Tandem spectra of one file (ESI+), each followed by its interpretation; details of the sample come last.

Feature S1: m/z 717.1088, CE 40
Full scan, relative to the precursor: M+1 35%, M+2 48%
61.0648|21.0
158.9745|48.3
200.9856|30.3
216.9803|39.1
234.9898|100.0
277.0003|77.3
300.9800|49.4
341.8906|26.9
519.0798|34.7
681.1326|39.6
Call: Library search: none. No confident formula. Neutral losses: HCl to 681.1326. Small ions: 61.0648 C3H9O+. Retention time: 4.8 min.

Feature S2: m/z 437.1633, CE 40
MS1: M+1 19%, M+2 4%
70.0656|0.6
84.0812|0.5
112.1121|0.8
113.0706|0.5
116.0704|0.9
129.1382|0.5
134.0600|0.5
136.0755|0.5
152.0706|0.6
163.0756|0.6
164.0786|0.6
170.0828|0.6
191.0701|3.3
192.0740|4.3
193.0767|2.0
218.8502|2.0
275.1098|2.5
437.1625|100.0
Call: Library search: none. No confident formula. Neutral losses: C6H10O5 to 275.1098. Small ions: 129.1382 C7H17N2+, 116.0704 C5H10NO2+, 113.0706 C5H9N2O+, 112.1121 C7H14N+, 84.0812 C5H10N+, 70.0656 C4H8N+. Retention time: 4.9 min.

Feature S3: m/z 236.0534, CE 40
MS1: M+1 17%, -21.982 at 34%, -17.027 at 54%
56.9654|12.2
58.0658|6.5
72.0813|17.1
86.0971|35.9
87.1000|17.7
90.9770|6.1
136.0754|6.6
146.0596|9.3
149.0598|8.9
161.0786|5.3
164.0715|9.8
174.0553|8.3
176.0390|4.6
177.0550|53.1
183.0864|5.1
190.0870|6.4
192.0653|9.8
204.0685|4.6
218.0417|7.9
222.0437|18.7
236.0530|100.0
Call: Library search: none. No confident formula. Small ions: 58.0658 C3H8N+. Retention time: 5.0 min.

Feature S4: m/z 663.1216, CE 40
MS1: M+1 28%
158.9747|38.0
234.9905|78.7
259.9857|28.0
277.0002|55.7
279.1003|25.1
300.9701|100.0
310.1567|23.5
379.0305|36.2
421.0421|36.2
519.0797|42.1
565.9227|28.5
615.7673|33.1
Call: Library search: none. No confident formula. Retention time: 5.1 min.

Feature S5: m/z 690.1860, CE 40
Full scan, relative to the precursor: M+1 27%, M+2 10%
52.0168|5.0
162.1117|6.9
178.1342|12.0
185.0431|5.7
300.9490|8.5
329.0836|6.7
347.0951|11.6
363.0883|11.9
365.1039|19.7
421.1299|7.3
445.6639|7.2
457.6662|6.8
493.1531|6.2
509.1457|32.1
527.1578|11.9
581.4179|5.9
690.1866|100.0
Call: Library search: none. No confident formula. Retention time: 5.1 min.

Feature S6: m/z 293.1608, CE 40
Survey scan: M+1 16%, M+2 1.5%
70.0658|7.5 <C4H8N+>
112.0872|6.3 <C5H10N3+>
119.0494|13.1 <C8H7O+>
129.1136|5.7 <C5H13N4+>
147.0439|100.0 <C9H7O2+>
275.1503|10.4 <C14H19N4O2+ (H2O lost)>
293.1606|68.8 <C14H21N4O3+ precursor>
Call: Tentatively N=C(N)NCC(O)CCNC(=O)C=Cc1ccc(O)cc1 or a related isomer (C14H20N4O3, [M+H]+). Retention time: 5.1 min.
Structure candidates for C14H20N4O3 [M+H]+, most likely first: N=C(N)NCC(O)CCNC(=O)C=Cc1ccc(O)cc1 (34%) | NC(N)=NCCC(O)CNC(=O)C=Cc1ccc(O)cc1 (16%) | other (50%)

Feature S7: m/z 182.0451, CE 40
55.9351|15.4
65.0392|6.8 <C5H5+>
67.0548|4.6 <C5H7+>
71.9299|9.7
72.9378|10.9
80.0500|31.6 <C5H6N+>
89.9402|9.9
90.9481|18.5
95.0496|9.3 <C6H7O+ (C2HNO3 lost)>
102.9480|11.0
104.9637|9.1
105.9351|15.6
107.9505|5.8
108.0448|4.6 <C6H6NO+ (C2H2O3 lost)>
110.0603|60.9 <C6H8NO+ (C2O3 lost)>
122.0602|4.3
123.9455|7.3
136.0392|20.5 <C7H6NO2+ (CH2O2 lost)>
136.0756|36.9
149.9610|12.8
164.0341|100.0 <C8H6NO3+ (H2O lost)>
164.0696|17.4
167.9713|5.4
Call: C8H8NO4+; most likely C8H7NO4 as [M+H]+. No structure assigned. The spectrum may be mixed. Retention time: 5.2 min.

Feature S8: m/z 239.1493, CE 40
55.0550|9.4 <C4H7+>
70.0657|4.5
83.0862|11.2 <C6H11+>
87.0445|4.4 <C4H7O2+>
89.0602|100.0 <C4H9O2+>
90.9773|5.1
91.0545|9.0 <C7H7+>
95.0241|5.1
105.0699|6.9 <C8H9+>
124.0390|8.8
133.0646|14.4
133.0859|44.1 <C6H13O3+>
134.0959|9.8
137.0599|6.8 <C8H9O2+>
151.0387|4.5
161.0593|8.9
163.0373|4.4
166.0862|9.9
177.1129|4.7 <C8H17O4+ (C2H6O2 lost)>
193.0858|7.2
193.1054|7.9
195.0641|11.9
197.0734|5.1
207.0281|11.5
207.0643|7.7
216.0771|34.6
221.0792|8.4
239.1482|26.9 <C10H23O6+ precursor>
Call: Tentatively pentaethylene glycol, OCCOCCOCCOCCOCCO or a related isomer (C10H22O6, [M+H]+). The spectrum may be mixed. Retention time: 5.2 min.
Structure candidates for C10H22O6 [M+H]+, most likely first: pentaethylene glycol, OCCOCCOCCOCCOCCO (43%) | 4-[2-[2-(2-hydroxyethoxy)ethoxy]ethoxy]butane-1,3-diol, OCCOCCOCCOCC(O)CCO (4%) | other (53%)

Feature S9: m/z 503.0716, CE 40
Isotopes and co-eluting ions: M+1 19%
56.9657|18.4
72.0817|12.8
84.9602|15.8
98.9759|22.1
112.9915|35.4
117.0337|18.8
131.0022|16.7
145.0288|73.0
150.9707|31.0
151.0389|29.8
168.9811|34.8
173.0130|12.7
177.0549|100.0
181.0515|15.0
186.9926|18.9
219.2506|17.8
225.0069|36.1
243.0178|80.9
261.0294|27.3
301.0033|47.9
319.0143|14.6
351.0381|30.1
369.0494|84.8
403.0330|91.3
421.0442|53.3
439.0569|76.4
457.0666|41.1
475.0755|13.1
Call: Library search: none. No confident formula. Neutral losses: CH2O2 to 457.0666, CH2O2 + H2O to 439.0569. Small ions: 72.0817 C4H10N+. Retention time: 5.2 min.

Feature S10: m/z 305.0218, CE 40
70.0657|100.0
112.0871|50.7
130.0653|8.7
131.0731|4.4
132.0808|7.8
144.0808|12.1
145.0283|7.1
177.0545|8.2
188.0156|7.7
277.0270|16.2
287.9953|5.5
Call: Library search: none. No confident formula. Small ions: 130.0653 C9H8N+, 70.0657 C4H8N+. Often a marker: 70.0657 (proline immonium); isomers are possible. The spectrum may be mixed. Retention time: 5.3 min.

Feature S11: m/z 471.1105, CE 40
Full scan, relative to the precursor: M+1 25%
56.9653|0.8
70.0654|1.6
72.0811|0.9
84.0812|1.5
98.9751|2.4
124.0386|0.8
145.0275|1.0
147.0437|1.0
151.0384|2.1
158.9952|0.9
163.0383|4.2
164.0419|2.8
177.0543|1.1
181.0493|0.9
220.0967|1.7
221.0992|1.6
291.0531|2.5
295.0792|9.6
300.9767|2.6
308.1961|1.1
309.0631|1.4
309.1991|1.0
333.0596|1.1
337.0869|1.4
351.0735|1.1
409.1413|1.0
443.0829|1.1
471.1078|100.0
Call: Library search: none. No confident formula. Neutral losses: C6H8O6 to 295.0792. Small ions: 84.0812 C5H10N+, 72.0811 C4H10N+, 70.0654 C4H8N+. Often a marker: 84.0812 (lysine or pipecolate immonium), 70.0654 (proline immonium); isomers are possible. Retention time: 5.3 min.

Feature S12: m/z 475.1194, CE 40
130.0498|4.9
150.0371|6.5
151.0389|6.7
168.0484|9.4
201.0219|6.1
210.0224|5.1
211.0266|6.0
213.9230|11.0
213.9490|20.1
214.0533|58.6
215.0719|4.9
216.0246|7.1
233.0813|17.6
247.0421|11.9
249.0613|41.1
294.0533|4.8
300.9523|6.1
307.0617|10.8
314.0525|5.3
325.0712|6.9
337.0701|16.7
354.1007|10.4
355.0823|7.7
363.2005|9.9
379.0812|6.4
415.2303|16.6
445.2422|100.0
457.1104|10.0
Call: Best ion formula, uncertain: C18H24N3O10S+. What was isolated is the M+1 isotope of that ion. The spectrum may be mixed. Retention time: 5.3 min.

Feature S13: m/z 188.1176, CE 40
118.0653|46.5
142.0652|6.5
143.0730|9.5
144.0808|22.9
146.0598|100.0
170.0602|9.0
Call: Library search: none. No confident formula. Small ions: 144.0808 C10H10N+, 142.0652 C10H8N+, 118.0653 C8H8N+. The spectrum may be mixed. Retention time: 5.3 min.

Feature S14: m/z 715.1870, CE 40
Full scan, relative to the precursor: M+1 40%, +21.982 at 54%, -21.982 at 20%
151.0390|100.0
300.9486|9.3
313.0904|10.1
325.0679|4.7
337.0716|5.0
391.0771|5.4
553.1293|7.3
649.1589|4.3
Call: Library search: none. Ranked ion formulas (unconfirmed): C26H41N2O17P2+ (score 0.16, explains 93%). Retention time: 5.3 min.

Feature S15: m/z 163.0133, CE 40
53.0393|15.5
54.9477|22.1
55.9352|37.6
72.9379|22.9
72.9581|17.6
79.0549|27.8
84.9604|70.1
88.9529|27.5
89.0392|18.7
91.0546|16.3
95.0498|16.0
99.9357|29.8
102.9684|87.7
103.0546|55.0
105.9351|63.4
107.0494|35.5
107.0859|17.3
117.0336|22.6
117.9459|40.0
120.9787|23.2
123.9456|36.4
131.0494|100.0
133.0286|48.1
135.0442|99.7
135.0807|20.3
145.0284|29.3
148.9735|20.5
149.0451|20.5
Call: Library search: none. No confident formula. The spectrum may be mixed. Retention time: 5.4 min.

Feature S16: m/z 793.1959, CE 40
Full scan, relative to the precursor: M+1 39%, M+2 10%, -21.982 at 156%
91.0547|22.9 <C7H7+>
119.0494|36.6 <C8H7O+>
147.0439|36.4 <C9H7O2+>
163.1050|3.3
175.0391|54.3 <C10H7O3+>
207.0653|40.8 <C11H11O4+>
217.8513|24.5
300.9590|9.1
319.0609|3.6 <C19H11O5+>
345.0369|5.1 <C18H10NaO6+>
407.0673|7.4
425.0857|6.1
437.0803|3.7 <C12H21O17+>
449.0829|8.5
459.8833|3.4
491.1005|4.1
497.1049|4.0 <C23H22NaO11+>
509.0953|4.6 <C22H21O14+>
551.1177|5.5
569.1255|11.9 <C26H26NaO13+>
587.1388|7.3
703.1600|6.1
733.1736|9.7 <C35H34NaO16+ (C2H4O2 lost)>
757.1693|10.1
775.0389|5.4
775.1846|79.0 <C37H36NaO17+ (H2O lost)>
776.1913|5.0
793.1943|100.0 <C37H38NaO18+ precursor>
Call: Tentatively COc1cc(C=CC(=O)OC2C(c3c(O)c(C4OCC(O)C(O)C4O)c(O)c4c(=O)cc(-c5ccc(O)cc5)oc34)OC(CO)C(O)C2O)cc(OC)c1O or a related isomer (C37H38O18, [M+Na]+). Retention time: 5.4 min.

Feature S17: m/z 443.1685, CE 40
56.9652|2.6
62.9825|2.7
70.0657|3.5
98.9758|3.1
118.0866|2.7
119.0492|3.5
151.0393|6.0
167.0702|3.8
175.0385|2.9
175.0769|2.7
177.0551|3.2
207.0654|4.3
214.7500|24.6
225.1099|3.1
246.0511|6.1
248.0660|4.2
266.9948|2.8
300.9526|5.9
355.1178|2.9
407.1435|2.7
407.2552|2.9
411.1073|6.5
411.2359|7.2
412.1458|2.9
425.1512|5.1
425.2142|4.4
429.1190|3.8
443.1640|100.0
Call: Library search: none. No confident formula. Small ions: 118.0866 C5H12NO2+, 70.0657 C4H8N+. The spectrum may be mixed. Retention time: 5.6 min.

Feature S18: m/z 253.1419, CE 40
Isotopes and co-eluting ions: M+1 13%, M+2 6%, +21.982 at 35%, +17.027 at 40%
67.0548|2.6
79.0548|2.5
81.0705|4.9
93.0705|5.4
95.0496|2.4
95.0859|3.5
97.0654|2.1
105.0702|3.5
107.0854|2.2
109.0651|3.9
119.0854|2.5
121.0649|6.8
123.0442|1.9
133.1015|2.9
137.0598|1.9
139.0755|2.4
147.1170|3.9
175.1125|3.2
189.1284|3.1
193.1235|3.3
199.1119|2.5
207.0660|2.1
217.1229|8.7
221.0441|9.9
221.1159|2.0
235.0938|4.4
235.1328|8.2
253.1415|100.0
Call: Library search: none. No confident formula. Neutral losses: H2O to 235.1328, CH4O to 221.1159, 3 H2O to 199.1119, C6H10O4 to 107.0854. Small ions: 147.1170 C11H15+, 133.1015 C10H13+, 119.0854 C9H11+, 109.0651 C7H9O+, 107.0854 C8H11+, 105.0702 C8H9+, 97.0654 C6H9O+, 95.0859 C7H11+, 95.0496 C6H7O+, 81.0705 C6H9+, 67.0548 C5H7+. Retention time: 5.6 min.

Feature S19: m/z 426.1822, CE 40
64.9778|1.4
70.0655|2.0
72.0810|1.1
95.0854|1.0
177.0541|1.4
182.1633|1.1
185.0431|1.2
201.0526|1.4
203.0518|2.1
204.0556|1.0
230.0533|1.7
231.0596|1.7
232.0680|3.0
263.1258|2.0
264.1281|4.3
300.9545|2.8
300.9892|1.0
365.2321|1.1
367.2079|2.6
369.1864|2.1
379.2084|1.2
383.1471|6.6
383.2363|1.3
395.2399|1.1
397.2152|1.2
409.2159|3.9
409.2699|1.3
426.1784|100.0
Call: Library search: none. No confident formula. Small ions: 95.0854 C7H11+, 72.0810 C4H10N+, 70.0655 C4H8N+. Often a marker: 70.0655 (proline immonium); isomers are possible. The spectrum may be mixed. Retention time: 5.6 min.

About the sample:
Sample origin: Triticum aestivum
Mass spectrometer: Thermo Q Exactive HF-X Orbitrap
Sample: method: positive polarity, C18; strain: Zhengmai 7698; extract: 80% methanol; material: grain; cultivar: ZM7698; sample source: wheat grains
Title: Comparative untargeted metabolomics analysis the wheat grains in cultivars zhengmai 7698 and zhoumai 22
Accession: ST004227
